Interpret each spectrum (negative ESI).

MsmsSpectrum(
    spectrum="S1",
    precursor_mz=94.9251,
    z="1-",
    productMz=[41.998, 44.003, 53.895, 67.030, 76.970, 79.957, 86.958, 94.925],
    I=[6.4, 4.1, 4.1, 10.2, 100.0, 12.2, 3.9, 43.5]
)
Reads as inorganic or metal-containing ion. Retention time: 9.4 min. Energy setting: 35.

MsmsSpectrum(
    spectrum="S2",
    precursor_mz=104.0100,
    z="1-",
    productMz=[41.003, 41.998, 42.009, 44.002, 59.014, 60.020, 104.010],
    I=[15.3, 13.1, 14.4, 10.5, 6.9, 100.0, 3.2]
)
Mass differences fit CO2 to 60.020. Small ions: 59.014 C2H3O2-, 41.003 C2HO-. Retention time: 9.4 min. Energy setting: 35.

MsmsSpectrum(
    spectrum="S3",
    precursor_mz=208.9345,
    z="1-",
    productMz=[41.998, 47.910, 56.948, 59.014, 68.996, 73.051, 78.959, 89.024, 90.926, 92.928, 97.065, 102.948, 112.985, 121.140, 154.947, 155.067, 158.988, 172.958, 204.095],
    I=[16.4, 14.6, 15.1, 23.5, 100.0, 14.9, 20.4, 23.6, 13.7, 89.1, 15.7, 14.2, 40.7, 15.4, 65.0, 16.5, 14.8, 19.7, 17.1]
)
Mass differences fit HCl to 172.958. Retention time: 9.4 min. Energy setting: 35.

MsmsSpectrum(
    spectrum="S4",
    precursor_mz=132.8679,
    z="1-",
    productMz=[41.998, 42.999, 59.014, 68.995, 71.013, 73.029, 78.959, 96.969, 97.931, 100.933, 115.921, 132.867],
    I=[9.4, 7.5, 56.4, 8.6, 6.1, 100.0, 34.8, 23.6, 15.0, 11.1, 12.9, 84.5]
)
No annotation. Retention time: 9.4 min. Energy setting: 35.

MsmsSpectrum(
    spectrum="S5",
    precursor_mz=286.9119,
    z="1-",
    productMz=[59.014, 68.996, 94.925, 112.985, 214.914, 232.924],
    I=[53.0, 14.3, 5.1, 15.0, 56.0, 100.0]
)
Reads as inorganic or metal-containing ion. Retention time: 9.5 min. Energy setting: 35.

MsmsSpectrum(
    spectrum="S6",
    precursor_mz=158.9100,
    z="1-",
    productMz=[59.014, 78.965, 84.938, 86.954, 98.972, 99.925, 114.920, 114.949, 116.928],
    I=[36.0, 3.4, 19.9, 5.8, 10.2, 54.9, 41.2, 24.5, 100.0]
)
Reads as inorganic or metal-containing ion. The spectrum may be mixed. Retention time: 9.5 min. Energy setting: 35.

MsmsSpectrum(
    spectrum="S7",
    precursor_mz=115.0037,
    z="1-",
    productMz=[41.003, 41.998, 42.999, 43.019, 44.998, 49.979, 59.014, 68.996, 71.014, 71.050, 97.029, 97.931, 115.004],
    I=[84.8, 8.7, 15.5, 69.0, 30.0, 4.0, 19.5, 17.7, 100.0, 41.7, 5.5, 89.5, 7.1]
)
Mass differences fit CO2 to 71.014, C2H2O3 to 41.003. Small ions: 71.014 C3H3O2-, 59.014 C2H3O2-, 43.019 C2H3O-, 41.003 C2HO-. The spectrum may be mixed. Retention time: 9.5 min. Energy setting: 35.

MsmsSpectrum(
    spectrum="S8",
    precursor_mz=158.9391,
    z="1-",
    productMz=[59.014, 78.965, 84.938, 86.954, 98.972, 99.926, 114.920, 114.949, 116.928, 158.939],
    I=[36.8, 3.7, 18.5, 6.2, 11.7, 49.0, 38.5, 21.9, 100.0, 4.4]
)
Reads as inorganic or metal-containing ion. Retention time: 9.5 min. Energy setting: 35.

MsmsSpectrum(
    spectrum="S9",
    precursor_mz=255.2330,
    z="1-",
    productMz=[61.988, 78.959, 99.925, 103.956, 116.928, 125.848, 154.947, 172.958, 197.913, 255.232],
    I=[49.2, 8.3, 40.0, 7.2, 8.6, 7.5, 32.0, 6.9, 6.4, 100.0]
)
The ion is C16H31O2-. Some main peaks are unassigned, so the spectrum may be mixed. Retention time: 9.5 min. Energy setting: 35.

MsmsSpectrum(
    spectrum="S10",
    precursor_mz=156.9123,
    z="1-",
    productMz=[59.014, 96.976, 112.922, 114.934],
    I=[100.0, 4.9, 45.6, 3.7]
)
Mass differences fit CO2 to 112.922. Retention time: 9.5 min. Energy setting: 35.

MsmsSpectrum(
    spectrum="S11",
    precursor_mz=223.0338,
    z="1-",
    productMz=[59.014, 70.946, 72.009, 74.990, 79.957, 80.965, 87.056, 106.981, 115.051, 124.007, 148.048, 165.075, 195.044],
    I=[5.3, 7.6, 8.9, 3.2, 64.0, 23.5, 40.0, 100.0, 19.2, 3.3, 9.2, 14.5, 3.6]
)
Small ions: 115.051 C4H7N2O2-, 87.056 C3H7N2O-, 72.009 C2H2NO2-, 59.014 C2H3O2-. The spectrum may be mixed. Retention time: 9.6 min. Energy setting: 35.

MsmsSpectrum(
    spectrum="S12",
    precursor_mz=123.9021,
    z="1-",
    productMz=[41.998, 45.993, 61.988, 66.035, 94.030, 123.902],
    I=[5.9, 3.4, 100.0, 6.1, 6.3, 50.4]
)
Not annotated. Retention time: 9.6 min. Energy setting: 35.

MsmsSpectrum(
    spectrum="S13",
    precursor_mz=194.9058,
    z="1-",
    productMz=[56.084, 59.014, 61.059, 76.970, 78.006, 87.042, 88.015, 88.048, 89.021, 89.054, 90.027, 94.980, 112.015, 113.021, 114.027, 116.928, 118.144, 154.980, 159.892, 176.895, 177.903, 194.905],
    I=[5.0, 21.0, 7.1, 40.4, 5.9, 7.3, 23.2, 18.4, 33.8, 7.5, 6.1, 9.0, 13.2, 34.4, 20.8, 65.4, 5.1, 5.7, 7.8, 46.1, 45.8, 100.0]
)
Reads as iron adduct ion (FeC2H3O5S-). Retention time: 9.7 min. Energy setting: 35.

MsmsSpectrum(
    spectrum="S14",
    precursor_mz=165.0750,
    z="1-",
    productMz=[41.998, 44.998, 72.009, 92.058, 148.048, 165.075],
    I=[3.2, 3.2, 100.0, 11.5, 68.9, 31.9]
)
[M-H]- of C9H11NO2, probably Phenylalanine, NC(Cc1ccccc1)C(=O)O. Class: Carboxylic acids and derivatives. The selected precursor is its M+1 isotope peak. Retention time: 9.7 min. Energy setting: 35.

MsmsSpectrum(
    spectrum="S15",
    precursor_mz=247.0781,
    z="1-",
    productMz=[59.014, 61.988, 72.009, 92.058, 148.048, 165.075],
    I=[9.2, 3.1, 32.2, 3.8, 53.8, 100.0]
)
Small ions: 59.014 C2H3O2-. Retention time: 9.7 min. Energy setting: 35.

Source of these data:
Organism or sample type: Homo sapiens
Mass spectrometer: Thermo Orbitrap Fusion Lumos Tribrid
Preparation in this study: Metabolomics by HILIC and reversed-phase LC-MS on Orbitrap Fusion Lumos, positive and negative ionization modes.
Method: HILIC negative mode
Material: CAR-T cells
Health: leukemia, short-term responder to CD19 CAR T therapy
Treatment: untreated control
This injection: outcome: Short term responders
Title: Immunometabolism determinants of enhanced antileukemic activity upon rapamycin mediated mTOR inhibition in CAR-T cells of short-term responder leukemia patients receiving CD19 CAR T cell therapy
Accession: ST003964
